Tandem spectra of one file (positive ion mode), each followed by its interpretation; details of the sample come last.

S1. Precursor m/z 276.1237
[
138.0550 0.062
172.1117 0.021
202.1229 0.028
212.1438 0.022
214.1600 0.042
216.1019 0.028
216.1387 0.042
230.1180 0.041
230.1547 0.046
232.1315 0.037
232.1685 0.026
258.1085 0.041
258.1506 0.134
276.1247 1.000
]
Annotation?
Ion formula probably C15H18NO4+. May be an in-source fragment. Eluted at 0.7 min.

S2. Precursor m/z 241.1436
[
81.0702 0.428 "C6H9+"
107.0857 1.000 "C8H11+"
119.0857 0.356 "C9H11+"
121.1013 0.475 "C9H13+"
123.0806 0.437 "C8H11O+"
123.1169 0.469 "C9H15+"
125.0963 0.608 "C8H13O+"
149.0964 0.359 "C10H13O+ (loss of C3H8O3)"
163.1120 0.686 "C11H15O+ (loss of C2H6O3)"
165.0913 0.343 "C10H13O2+ (loss of C3H8O2)"
181.1223 0.433 "C11H17O2+ (loss of C2H4O2)"
205.1226 0.589 "C13H17O2+ (loss of 2 H2O)"
223.1331 0.709 "C13H19O3+ (loss of H2O)"
241.1431 0.471 "C13H21O4+ precursor"
]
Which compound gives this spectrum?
Likely formula C13H20O4 ([M+H]+, ion C13H21O4+). Confidence 0.84. Eluted at 5.5 min.

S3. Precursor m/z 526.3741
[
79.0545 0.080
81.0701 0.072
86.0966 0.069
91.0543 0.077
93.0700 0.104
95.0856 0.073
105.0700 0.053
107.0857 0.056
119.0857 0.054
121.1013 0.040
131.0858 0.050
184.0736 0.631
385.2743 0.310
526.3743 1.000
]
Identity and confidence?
Small ions: 131.0858 C10H11+, 121.1013 C9H13+, 119.0857 C9H11+, 107.0857 C8H11+, 105.0700 C8H9+, 95.0856 C7H11+, 93.0700 C7H9+, 91.0543 C7H7+, 86.0966 C5H12N+, 81.0701 C6H9+, 79.0545 C6H7+. Eluted at 9.7 min.

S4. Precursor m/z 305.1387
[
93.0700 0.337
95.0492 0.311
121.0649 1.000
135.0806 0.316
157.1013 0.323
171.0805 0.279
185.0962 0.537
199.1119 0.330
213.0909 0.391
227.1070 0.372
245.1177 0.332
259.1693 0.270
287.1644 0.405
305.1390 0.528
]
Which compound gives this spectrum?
Losses from the precursor: C2H4O2 to 245.1177. Small ions: 157.1013 C12H13+, 135.0806 C9H11O+, 121.0649 C8H9O+, 95.0492 C6H7O+, 93.0700 C7H9+. Eluted at 7.4 min.

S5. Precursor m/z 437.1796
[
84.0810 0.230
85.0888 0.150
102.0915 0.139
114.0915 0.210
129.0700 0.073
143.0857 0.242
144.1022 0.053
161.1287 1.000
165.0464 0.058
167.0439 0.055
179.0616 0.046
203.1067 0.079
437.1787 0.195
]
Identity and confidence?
Small ions: 161.1287 C7H17N2O2+, 144.1022 C7H14NO2+, 143.0857 C11H11+, 129.0700 C10H9+, 114.0915 C6H12NO+, 102.0915 C5H12NO+, 84.0810 C5H10N+. Often a marker: 84.0810 (lysine or pipecolate immonium); isomers are possible. Eluted at 6.7 min.

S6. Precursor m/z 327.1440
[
107.0856 0.841 "C8H11+"
121.1012 0.533 "C9H13+"
149.0963 0.850 "C10H13O+"
161.0962 0.515 "C11H13O+"
189.0911 0.954 "C12H13O2+"
203.1067 0.575 "C13H15O2+"
217.0861 1.000 "C13H13O3+"
231.1019 0.737 "C14H15O3+ (loss of C2H8O4)"
235.0965 0.720 "C13H15O4+ (loss of C3H8O3)"
245.0809 0.504 "C14H13O4+ (loss of C2H10O3)"
249.1116 0.767 "C14H17O4+ (loss of C2H6O3)"
267.1231 0.567 "C14H19O5+ (loss of C2H4O2)"
295.1174 0.639 "C15H19O6+ (loss of CH4O)"
310.1361 0.668
]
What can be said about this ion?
Likely formula C16H22O7 ([M+H]+, ion C16H23O7+). Confidence 0.85. Eluted at 6.2 min.

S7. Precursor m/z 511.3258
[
81.0701 0.313 "C6H9+"
83.0494 0.246 "C5H7O+"
93.0699 0.238 "C7H9+"
95.0493 0.402 "C6H7O+"
95.0856 0.287 "C7H11+"
107.0856 0.377 "C8H11+"
109.0650 0.283 "C7H9O+"
109.1014 1.000 "C8H13+"
119.0859 0.227 "C9H11+"
121.1013 0.309 "C9H13+"
133.1015 0.304
145.1014 0.235 "C11H13+"
151.1117 0.185 "C10H15O+"
161.0963 0.259 "C11H13O+"
]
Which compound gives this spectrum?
Likely formula C28H46O8 ([M+H]+, ion C28H47O8+). Confidence 0.89. Eluted at 10.5 min.

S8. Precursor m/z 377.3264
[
85.1012 0.058 "C6H13+"
89.0599 1.000
107.0705 0.097 "C4H11O3+"
133.0861 0.554
151.0968 0.104 "C6H15O4+"
177.1126 0.087
195.1230 0.580 "C8H19O5+"
]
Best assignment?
Tentatively 2-[2-[2-(2-tridecoxyethoxy)ethoxy]ethoxy]ethanol, CCCCCCCCCCCCCOCCOCCOCCOCCO or a related isomer (C21H44O5, [M+H]+). Class: Organooxygen compounds. Confidence 0.61. Eluted at 10.9 min.
Ranked candidates for C21H44O5 [M+H]+: 2-[2-[2-(2-tridecoxyethoxy)ethoxy]ethoxy]ethanol, CCCCCCCCCCCCCOCCOCCOCCOCCO (0.61) | other (0.39)

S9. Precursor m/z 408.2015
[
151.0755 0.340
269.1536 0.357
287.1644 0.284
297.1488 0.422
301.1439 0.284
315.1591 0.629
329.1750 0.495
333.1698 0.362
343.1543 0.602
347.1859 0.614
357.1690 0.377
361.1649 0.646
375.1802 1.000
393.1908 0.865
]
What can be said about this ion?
Reads as metal adduct ion. Confidence 0.60. Eluted at 7.8 min.

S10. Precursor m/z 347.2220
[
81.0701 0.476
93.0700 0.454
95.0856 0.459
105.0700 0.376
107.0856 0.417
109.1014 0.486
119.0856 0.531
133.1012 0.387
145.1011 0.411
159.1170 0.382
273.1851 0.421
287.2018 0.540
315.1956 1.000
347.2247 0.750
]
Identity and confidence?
Losses from the precursor: CH4O to 315.1956, C2H4O2 to 287.2018. Small ions: 159.1170 C12H15+, 145.1011 C11H13+, 119.0856 C9H11+, 109.1014 C8H13+, 107.0856 C8H11+, 105.0700 C8H9+, 95.0856 C7H11+, 93.0700 C7H9+, 81.0701 C6H9+. Eluted at 10.5 min.

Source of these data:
Source given for the study: Ocean Environmental Samples
MS platform: Q Exactive
This injection: method: Q Exactive
Study: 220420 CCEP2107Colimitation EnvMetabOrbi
